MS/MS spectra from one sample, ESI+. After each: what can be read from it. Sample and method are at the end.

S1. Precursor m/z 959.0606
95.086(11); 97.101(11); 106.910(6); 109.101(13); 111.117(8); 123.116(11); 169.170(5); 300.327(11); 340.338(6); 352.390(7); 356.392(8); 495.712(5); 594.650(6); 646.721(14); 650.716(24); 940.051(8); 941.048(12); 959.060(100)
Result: Mass differences fit H2O to 941.048. Fragments with one fitting formula: 169.170 C10H21N2+, 123.116 C9H15+, 111.117 C8H15+, 109.101 C8H13+, 97.101 C7H13+, 95.086 C7H11+. Elutes at 4555 s.

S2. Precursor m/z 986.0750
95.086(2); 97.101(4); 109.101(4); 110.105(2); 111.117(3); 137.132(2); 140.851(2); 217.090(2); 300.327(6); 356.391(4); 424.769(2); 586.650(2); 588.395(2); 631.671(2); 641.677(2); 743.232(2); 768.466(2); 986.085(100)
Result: Fragments with one fitting formula: 111.117 C8H15+, 109.101 C8H13+, 97.101 C7H13+, 95.086 C7H11+. Elutes at 4558 s.

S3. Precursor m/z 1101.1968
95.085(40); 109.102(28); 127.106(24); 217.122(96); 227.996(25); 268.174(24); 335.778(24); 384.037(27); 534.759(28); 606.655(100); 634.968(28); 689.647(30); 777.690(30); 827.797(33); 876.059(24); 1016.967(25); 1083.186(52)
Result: Mass differences fit H2O to 1083.186. Fragments with one fitting formula: 109.102 C8H13+, 95.085 C7H11+. Elutes at 4560 s.

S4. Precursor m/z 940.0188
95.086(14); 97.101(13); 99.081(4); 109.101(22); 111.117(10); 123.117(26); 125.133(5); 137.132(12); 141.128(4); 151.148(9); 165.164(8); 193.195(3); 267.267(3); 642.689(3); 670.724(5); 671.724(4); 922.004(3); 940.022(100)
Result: Fragments with one fitting formula: 165.164 C12H21+, 151.148 C11H19+, 137.132 C10H17+, 125.133 C9H17+, 123.117 C9H15+, 111.117 C8H15+, 109.101 C8H13+, 97.101 C7H13+, 95.086 C7H11+. Elutes at 4565 s.

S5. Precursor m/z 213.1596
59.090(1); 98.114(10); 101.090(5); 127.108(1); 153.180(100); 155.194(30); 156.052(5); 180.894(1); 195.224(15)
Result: Best ion formula, uncertain: C11H21N2O2+. Some main peaks are unassigned, so the spectrum may be mixed. Elutes at 4574 s.

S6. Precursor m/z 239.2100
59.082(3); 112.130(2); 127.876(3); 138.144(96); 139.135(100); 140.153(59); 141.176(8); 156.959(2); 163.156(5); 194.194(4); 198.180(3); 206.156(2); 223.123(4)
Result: Composition C14H27N2O+; not identified further. This scan alone may not settle the call. Some main peaks are unassigned, so the spectrum may be mixed. Elutes at 4585 s.

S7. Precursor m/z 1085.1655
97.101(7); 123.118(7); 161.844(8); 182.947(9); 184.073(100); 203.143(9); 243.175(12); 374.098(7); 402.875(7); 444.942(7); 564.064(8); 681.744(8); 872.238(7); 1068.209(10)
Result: Fragments with one fitting formula: 123.118 C9H15+, 97.101 C7H13+. Elutes at 4586 s.

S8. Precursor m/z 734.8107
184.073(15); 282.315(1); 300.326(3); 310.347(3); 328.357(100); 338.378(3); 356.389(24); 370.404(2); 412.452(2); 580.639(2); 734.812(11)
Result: Candidate ion formulas, none certain: C50H104NO+, score 0.66. Assuming C50H104NO+: fragments: 356.389 C23H50NO+, 328.357 C21H46NO+. Elutes at 4588 s.

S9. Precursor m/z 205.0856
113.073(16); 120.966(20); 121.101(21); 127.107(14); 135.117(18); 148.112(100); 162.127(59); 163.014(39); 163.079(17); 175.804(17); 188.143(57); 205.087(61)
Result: Unknown. Elutes at 4600 s.

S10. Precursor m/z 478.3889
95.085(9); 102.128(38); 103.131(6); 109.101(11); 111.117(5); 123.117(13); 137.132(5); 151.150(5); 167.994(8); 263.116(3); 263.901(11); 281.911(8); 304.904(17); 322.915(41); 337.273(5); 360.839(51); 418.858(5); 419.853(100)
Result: Fragments with one fitting formula: 123.117 C9H15+, 109.101 C8H13+, 102.128 C6H16N+, 95.085 C7H11+. Elutes at 4603 s.

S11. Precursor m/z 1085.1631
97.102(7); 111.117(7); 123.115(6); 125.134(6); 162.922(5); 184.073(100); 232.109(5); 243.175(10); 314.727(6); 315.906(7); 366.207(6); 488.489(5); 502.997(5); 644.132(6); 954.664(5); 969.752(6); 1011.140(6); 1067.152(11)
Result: Mass differences fit H2O to 1067.152. Fragments with one fitting formula: 111.117 C8H15+, 97.102 C7H13+. Elutes at 4607 s.

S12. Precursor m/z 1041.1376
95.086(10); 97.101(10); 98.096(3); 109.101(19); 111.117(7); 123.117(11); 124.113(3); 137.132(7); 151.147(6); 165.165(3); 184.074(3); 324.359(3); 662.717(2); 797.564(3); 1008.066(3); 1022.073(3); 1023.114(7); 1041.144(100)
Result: Fragments with one fitting formula: 165.165 C12H21+, 137.132 C10H17+, 124.113 C8H14N+, 123.117 C9H15+, 111.117 C8H15+, 109.101 C8H13+, 98.096 C6H12N+, 97.101 C7H13+, 95.086 C7H11+. Elutes at 4613 s.

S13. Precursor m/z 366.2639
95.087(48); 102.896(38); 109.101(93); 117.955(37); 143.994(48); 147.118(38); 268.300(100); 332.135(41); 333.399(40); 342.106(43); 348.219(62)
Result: Best ion formula, uncertain: C21H36NO4+. Elutes at 4614 s.

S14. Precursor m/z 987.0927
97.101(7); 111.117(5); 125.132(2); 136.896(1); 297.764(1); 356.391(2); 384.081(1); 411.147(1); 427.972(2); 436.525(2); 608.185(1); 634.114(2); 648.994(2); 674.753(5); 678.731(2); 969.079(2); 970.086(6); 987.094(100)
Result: Mass differences fit H2O to 969.079. Fragments with one fitting formula: 125.132 C9H17+, 111.117 C8H15+, 97.101 C7H13+. Elutes at 4622 s.

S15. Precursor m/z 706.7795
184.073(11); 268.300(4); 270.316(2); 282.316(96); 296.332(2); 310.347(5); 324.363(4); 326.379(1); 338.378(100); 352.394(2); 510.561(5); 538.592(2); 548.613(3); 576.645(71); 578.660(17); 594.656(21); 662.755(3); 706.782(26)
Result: Best ion formula, uncertain: C48H100NO+. Elutes at 4632 s.
Peak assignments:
- 706.782 C48H100NO+ precursor
- 594.656 C40H84NO+ loss of C8H16
- 578.660 C40H84N+ loss of C8H16O
- 576.645 C40H82N+ loss of C8H18O
- 510.561 C34H72NO+ loss of C14H28
- 338.378 C23H48N+
- 310.347 C21H44N+
- 282.316 C19H40N+

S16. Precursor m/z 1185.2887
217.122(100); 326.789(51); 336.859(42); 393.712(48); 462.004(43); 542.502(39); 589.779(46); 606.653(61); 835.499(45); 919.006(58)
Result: Best ion formula, uncertain: C54H57O30+. Elutes at 4648 s.

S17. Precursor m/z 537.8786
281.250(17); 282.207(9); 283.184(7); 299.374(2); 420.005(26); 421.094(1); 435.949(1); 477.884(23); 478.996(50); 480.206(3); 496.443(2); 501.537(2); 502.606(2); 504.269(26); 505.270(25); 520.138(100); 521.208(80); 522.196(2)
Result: Likely inorganic or metal-containing ion. This scan alone may not settle the call. Elutes at 4656 s.

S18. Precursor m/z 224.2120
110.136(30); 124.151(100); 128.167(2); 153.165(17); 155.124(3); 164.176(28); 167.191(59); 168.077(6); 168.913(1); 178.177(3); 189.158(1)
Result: Composition C13H26N3+; not identified further. This scan alone may not settle the call. Some main peaks are unassigned, so the spectrum may be mixed. Elutes at 4659 s.

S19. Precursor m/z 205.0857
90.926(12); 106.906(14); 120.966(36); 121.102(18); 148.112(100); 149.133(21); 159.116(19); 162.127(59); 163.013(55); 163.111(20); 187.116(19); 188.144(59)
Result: Best ion formula, uncertain: C12H13O3+. This scan alone may not settle the call. Elutes at 4664 s.

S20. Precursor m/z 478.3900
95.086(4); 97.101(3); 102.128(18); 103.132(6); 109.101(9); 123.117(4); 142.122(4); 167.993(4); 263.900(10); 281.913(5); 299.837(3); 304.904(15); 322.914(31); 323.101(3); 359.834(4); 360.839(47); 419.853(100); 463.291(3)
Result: Fragments with one fitting formula: 109.101 C8H13+, 102.128 C6H16N+. Elutes at 4667 s.

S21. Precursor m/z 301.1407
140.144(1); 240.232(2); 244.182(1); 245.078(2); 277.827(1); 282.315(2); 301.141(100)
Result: Best ion formula, uncertain: C16H22NaO4+. This ion alone may not settle the call. Elutes at 4680 s.

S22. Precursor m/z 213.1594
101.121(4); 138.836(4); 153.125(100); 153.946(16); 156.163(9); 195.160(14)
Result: Best ion formula, uncertain: C11H21N2O2+. Some main peaks are unassigned, so the spectrum may be mixed. Elutes at 4703 s.

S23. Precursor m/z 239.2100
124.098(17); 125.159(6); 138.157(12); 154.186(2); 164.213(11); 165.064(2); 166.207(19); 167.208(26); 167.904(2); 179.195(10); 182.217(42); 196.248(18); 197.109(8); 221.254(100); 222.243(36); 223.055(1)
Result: Composition C14H27N2O+; not identified further. This scan alone may not settle the call. Some main peaks are unassigned, so the spectrum may be mixed. Elutes at 4709 s.

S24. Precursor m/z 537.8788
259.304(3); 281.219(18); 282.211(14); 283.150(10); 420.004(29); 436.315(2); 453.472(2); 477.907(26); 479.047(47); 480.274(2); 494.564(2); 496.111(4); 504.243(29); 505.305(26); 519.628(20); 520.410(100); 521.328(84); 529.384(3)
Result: Likely inorganic or metal-containing ion. This scan alone may not settle the call. Elutes at 4716 s.

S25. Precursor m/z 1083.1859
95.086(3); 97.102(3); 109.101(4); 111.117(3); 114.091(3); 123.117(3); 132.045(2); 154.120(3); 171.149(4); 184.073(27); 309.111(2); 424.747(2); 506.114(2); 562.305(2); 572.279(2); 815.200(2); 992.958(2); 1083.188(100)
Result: Fragments with one fitting formula: 123.117 C9H15+, 111.117 C8H15+, 109.101 C8H13+, 97.102 C7H13+, 95.086 C7H11+. Elutes at 4716 s.

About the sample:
Species: Homo sapiens
MS platform: LTQ Orbitrap Velos
Time: 48 h
Material: primary human airway epithelial cells
Method: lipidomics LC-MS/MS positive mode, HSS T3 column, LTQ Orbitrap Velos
Treatment: icMERS-CoV infection
Study: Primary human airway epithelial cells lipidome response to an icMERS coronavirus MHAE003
